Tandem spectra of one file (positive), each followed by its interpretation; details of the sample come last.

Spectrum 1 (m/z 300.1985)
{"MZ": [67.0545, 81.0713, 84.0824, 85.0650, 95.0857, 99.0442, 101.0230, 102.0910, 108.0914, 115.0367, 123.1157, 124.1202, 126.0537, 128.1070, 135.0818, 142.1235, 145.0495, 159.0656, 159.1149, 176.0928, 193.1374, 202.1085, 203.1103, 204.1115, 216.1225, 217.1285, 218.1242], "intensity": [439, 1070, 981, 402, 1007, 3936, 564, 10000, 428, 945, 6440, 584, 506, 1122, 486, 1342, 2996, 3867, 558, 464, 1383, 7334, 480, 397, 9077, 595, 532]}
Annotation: Likely magnesium adduct ion: MgC12H31NO4Na+. (p = 0.56). Retention 149 s.

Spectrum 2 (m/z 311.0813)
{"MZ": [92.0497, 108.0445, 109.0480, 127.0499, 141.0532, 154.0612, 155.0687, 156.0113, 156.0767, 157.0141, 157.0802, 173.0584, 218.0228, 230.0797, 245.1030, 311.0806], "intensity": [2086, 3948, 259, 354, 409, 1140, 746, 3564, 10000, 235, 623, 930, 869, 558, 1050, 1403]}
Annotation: [M+H]+ of C12H14N4O4S, probably Sulfadimethoxine, COc1cc(NS(=O)(=O)c2ccc(N)cc2)nc(OC)n1. Likely class: Benzene and substituted derivatives. (p = 0.79). Retention 176 s.
Chance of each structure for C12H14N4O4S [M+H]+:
  Sulfadimethoxine, COc1cc(NS(=O)(=O)c2ccc(N)cc2)nc(OC)n1 (0.79)
  sulphamoprine, COc1cc(OC)nc(NS(=O)(=O)c2ccc(N)cc2)n1 (0.09)
  Sulfadoxine, COc1ncnc(NS(=O)(=O)c2ccc(N)cc2)c1OC (0.05)
  none of these (0.07)
Peaks:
  92.0497: C6H6N+ (*c1ccc(N)cc1)
  108.0445: C6H6NO+
  154.0612: C6H8N3O2+ (*Nc1cc(OC)nc(OC)n1)
  156.0113: C6H6NO2S+ (*S(=O)(=O)c1ccc(N)cc1)
  156.0767: C6H10N3O2+ (*Nc1cc(OC)nc(OC)n1)
  218.0228: C6H8N3O4S+ (*S(=O)(=O)Nc1cc(OC)nc(OC)n1)
  245.1030: C12H13N4O2+ loss of H2O2S
  311.0806: precursor

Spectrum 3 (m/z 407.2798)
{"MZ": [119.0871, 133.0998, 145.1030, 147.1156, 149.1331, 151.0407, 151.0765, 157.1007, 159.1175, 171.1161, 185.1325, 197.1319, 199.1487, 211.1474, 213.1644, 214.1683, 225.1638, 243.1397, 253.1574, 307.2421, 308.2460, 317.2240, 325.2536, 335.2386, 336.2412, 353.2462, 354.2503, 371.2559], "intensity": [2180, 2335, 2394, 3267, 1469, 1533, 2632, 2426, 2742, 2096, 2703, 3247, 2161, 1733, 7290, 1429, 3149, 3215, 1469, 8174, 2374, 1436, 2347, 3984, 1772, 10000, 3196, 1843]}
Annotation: [M+H]+ of C24H38O5, probably 3-alpha-7-beta-12-keto, CC(CCC(=O)O)C1CCC2C3C(O)CC4CC(O)CCC4(C)C3CC(=O)C12C. Retention 185 s.

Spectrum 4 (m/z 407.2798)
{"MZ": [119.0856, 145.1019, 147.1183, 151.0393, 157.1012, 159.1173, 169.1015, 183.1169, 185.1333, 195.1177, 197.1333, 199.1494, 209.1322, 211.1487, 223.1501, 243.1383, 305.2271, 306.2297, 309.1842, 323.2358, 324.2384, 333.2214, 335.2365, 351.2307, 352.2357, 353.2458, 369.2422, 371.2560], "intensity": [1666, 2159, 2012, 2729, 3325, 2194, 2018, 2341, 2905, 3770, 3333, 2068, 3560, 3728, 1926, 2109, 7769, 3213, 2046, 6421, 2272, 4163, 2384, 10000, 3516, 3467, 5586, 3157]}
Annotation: Ion formula C24H39O5+; adduct and structure open. Retention 192 s.

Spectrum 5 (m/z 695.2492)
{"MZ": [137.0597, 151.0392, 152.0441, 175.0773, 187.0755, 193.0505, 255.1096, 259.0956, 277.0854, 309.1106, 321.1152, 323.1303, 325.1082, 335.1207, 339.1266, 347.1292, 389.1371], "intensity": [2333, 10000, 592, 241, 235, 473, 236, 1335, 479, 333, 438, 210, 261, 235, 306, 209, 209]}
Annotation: Tentative composition C40H39O11+. This scan alone may not settle the call. (p = 0.75). Retention 195 s.
Peaks:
  137.0597: C8H9O2+
  151.0392: C8H7O3+
  193.0505: C10H9O4+
  277.0854: C18H13O3+

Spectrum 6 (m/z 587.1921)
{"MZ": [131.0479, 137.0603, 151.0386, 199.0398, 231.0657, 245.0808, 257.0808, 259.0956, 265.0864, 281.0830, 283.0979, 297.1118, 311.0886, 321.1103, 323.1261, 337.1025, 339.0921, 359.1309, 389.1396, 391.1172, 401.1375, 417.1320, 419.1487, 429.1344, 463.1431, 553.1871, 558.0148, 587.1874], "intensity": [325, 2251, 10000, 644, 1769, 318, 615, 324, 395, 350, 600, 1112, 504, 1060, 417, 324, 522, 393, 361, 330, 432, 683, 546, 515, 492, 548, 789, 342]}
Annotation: Fragments with one fitting formula: 151.0386 C8H7O3+, 137.0603 C8H9O2+. Retention 196 s.

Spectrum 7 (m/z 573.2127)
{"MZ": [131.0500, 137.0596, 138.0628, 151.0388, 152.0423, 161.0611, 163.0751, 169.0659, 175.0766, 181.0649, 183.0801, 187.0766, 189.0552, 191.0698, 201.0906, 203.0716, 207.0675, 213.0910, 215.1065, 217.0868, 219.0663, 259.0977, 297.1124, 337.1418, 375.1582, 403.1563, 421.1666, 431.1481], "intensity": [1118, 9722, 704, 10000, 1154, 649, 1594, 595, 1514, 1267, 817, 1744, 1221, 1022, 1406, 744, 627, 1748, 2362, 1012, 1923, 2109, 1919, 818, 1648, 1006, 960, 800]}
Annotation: Tentative composition C33H33O9+. (p = 0.75). Retention 205 s.
Peaks:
  131.0500: C9H7O+
  137.0596: C8H9O2+
  151.0388: C8H7O3+
  163.0751: C10H11O2+
  181.0649: C13H9O+
  183.0801: C13H11O+
  189.0552: C11H9O3+
  191.0698: C11H11O3+
  201.0906: C13H13O2+
  213.0910: C14H13O2+
  215.1065: C14H15O2+
  217.0868: C13H13O3+
  297.1124: C18H17O4+
  375.1582: C24H23O4+
  431.1481: C26H23O6+

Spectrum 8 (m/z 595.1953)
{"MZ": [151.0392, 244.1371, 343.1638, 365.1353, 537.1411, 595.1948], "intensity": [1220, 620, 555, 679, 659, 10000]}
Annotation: Tentative composition C33H32NaO9+. Another ion of the same compound would help confirm this. (p = 0.72). Retention 206 s.
Peaks:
  151.0392: C8H7O3+
  365.1353: C20H22NaO5+
  595.1948: precursor
